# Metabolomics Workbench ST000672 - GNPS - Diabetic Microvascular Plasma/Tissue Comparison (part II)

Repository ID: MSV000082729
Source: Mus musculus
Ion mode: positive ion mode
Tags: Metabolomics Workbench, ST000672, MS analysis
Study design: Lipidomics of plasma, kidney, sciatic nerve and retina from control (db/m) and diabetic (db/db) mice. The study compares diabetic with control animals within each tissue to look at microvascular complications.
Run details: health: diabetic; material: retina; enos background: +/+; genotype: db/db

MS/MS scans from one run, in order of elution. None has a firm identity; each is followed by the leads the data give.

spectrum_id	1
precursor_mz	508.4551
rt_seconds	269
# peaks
(491.4323, 999) [C28H59O6+ (loss of NH3)],
(508.4573, 745) [C28H62NO6+ (precursor)],
(118.1219, 126),
(473.2245, 85),
(133.0861, 67),
(89.0582, 66),
(490.1557, 46),
(448.2959, 44),
(239.1499, 31),
(191.1041, 30),
(88.1134, 29),
(490.2791, 29),
(71.0857, 27),
(221.1360, 26),
(473.2720, 23)
//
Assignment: Likely formula C28H58O6 ([M+NH4]+, ion C28H62NO6+). This scan alone may not settle the call. Confidence 0.82.
Chance of each structure for C28H58O6 [M+NH4]+: 2-[2-[2-[2-(2-octadecoxyethoxy)ethoxy]ethoxy]ethoxy]ethanol, CCCCCCCCCCCCCCCCCCOCCOCCOCCOCCOCCO: 44% | none of these: 56%

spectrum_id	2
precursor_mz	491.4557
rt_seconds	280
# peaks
(491.4566, 999) [C31H59N2O2+ (precursor)],
(100.1132, 187) [C6H14N+],
(418.3679, 143) [C27H48NO2+ (loss of C4H11N)],
(101.1161, 61),
(123.1169, 28) [C9H15+],
(352.3214, 22) [C22H42NO2+],
(83.0871, 15),
(390.3756, 15) [C26H48NO+],
(392.2916, 9),
(101.0732, 8),
(489.8708, 5),
(55.0573, 5)
//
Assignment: [M+H]+ of C31H58N2O2; a weak lead is CCCCCCCCCCCCCCCCCCC1CC(=O)N(C2CC(C)(C)NC(C)(C)C2)C1=O or something close to it. Confidence 0.70.
Chance of each structure for C31H58N2O2 [M+H]+: CCCCCCCCCCCCCCCCCCC1CC(=O)N(C2CC(C)(C)NC(C)(C)C2)C1=O: 70% | none of these: 30%

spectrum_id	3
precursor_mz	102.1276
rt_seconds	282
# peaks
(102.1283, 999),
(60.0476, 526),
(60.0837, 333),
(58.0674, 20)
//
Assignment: Tentative composition C6H16N+. Possibly formed in the source.
